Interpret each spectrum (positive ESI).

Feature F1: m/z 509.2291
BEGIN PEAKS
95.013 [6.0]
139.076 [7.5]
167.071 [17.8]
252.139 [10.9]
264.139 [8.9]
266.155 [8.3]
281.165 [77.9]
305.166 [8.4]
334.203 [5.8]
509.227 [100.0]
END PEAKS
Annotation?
By mass alone: 167.071 C9H11O3+, 139.076 C8H11O2+, 95.013 C5H3O2+. Retention time: 370 s.

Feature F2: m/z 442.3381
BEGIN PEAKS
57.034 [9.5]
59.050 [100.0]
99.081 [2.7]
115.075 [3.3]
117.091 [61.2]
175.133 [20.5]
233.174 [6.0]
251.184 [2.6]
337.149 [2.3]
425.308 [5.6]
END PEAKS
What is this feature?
Fragment formulas: 117.091 C6H13O2+, 59.050 C3H7O+. [M+NH4]+ of C21H44O8, probably PPG (7), CC(O)COC(C)COC(C)COC(C)COC(C)COC(C)COC(C)CO. Class: Organooxygen compounds. Estimated probability 0.86. Retention time: 368 s.
Structure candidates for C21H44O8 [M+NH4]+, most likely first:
PPG (7), CC(O)COC(C)COC(C)COC(C)COC(C)COC(C)COC(C)CO, p=86%
CC(O)COCC(C)OCC(C)OCC(C)OCC(C)OCC(C)OCC(C)O, p=3%
none of these, p=11%

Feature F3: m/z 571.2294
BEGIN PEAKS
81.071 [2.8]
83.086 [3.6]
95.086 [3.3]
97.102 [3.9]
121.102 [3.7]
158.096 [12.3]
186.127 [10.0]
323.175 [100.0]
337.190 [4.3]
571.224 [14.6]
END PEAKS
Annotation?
By mass alone: 158.096 C11H12N+. Formula candidates: C29H35N2O10+ (86% of fragment height). Retention time: 386 s.

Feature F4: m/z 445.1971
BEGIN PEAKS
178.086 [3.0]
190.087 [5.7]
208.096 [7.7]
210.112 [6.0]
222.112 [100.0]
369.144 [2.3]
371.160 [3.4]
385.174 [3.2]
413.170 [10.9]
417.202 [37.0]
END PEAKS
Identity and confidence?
Precursor loses CO to 417.202, CH4O to 413.170. Ion C23H29N2O7+, likely [M+H]+ of C23H28N2O7; structure open. Estimated probability 0.87. Retention time: 382 s.
Structure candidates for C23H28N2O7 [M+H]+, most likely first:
COC(=O)C1=COC(C)C2CN3CCC(=O)c4cc(OC)c(OC)cc4NC(=O)C3CC12, p=49%
COC(=O)C1=COC(C)C2CN3CCC4(OC3CC12)C(=O)Nc1cc(OC)c(OC)cc14, p=6%
none of these, p=45%

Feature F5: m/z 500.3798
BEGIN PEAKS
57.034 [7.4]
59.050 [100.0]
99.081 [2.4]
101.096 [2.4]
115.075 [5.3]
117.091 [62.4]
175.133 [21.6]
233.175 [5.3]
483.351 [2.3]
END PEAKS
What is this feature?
Fragments: 117.091 C6H13O2+, 59.050 C3H7O+. [M+NH4]+ of C24H50O9, probably PPG (8), CC(O)COC(C)COC(C)COC(C)COC(C)COC(C)COC(C)COC(C)CO. Estimated probability 0.72. Retention time: 397 s.
Structure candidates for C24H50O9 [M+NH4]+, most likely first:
PPG (8), CC(O)COC(C)COC(C)COC(C)COC(C)COC(C)COC(C)COC(C)CO, p=72%
CC(O)COC(C)COC(C)COC(C)COCC(C)OCC(C)OCC(C)OCC(C)O, p=6%
none of these, p=22%

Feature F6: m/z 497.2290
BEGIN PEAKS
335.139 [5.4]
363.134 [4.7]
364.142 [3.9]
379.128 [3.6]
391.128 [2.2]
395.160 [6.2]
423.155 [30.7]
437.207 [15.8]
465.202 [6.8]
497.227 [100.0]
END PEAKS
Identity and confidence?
Precursor loses CH4O to 465.202, C2H4O2 to 437.207. Tentative composition C27H33N2O7+. Estimated probability 0.51. Retention time: 372 s.

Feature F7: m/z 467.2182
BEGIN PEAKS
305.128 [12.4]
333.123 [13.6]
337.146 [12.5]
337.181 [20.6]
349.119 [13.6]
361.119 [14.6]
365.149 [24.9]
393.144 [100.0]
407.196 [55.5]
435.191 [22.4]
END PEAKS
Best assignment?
Precursor loses CH4O to 435.191, C2H4O2 to 407.196. Retention time: 383 s.

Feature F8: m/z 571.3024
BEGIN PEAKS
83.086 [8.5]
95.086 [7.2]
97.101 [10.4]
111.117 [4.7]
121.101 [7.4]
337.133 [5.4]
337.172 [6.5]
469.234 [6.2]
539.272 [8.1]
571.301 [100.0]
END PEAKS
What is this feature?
By mass alone: 121.101 C9H13+, 111.117 C8H15+, 97.101 C7H13+, 95.086 C7H11+, 83.086 C6H11+. Retention time: 394 s.

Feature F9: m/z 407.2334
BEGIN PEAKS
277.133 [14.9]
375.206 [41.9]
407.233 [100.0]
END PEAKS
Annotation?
Precursor loses CH4O to 375.206. Tentative composition C25H31N2O3+. Estimated probability 0.59. Retention time: 366 s.

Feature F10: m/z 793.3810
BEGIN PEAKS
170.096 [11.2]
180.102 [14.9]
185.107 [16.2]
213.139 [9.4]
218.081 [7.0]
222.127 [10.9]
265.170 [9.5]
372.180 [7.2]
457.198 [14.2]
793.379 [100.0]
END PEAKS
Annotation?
By mass alone: 170.096 C12H12N+. Retention time: 395 s.

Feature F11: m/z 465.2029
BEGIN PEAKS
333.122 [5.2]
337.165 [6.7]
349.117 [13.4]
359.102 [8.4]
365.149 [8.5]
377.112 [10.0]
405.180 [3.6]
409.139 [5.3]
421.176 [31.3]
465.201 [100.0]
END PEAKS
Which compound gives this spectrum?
Tentative composition C26H29N2O6+. This scan alone may not settle the call. Estimated probability 0.82. Retention time: 386 s.

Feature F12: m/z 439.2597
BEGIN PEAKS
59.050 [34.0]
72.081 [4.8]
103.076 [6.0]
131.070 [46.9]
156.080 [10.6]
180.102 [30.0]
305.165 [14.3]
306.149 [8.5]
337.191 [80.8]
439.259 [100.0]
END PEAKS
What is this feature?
Main product ions: 337.191 C21H25N2O2+, 131.070 C6H11O3+, 59.050 C3H7O+. Ion C26H35N2O4+, likely [M+H]+ of C26H34N2O4; structure open. Estimated probability 0.86. Retention time: 375 s.

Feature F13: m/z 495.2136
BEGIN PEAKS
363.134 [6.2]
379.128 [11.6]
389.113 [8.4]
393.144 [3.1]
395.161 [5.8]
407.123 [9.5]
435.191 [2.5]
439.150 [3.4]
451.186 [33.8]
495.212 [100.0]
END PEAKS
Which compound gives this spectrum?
Precursor loses C4H8 to 439.150. Tentative composition C27H36KO6+. Another ion of the same compound would help confirm this. Retention time: 377 s.

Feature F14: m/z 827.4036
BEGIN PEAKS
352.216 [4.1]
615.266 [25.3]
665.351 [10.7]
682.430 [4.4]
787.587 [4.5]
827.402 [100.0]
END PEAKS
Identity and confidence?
Precursor loses C6H10O5 to 665.351. Tentative composition C39H64NaO17+. Another ion of the same compound would help confirm this. Estimated probability 0.70. Retention time: 422 s.

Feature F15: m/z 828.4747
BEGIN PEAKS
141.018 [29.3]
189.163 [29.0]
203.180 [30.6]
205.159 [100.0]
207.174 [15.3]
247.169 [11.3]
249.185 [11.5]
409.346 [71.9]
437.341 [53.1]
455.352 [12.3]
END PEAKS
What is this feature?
Assigned ions: 437.341 C30H45O2+, 409.346 C29H45O+, 205.159 C14H21O+, 203.180 C15H23+. Tentatively Spinasaponin B, CC1(C)CCC2(C(=O)O)CCC3(C)C(=CCC4C5(C)CCC(OC6OC(C(=O)O)C(O)C(OC7OC(CO)C(O)C(O)C7O)C6O)C(C)(CO)C5CCC43C)C2C1 or a related isomer (C42H66O15, [M+NH4]+). Estimated probability 0.62. Retention time: 359 s.

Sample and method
Sample origin: Ochrosia elliptica
Acquired on: Orbitrap Fusion
Study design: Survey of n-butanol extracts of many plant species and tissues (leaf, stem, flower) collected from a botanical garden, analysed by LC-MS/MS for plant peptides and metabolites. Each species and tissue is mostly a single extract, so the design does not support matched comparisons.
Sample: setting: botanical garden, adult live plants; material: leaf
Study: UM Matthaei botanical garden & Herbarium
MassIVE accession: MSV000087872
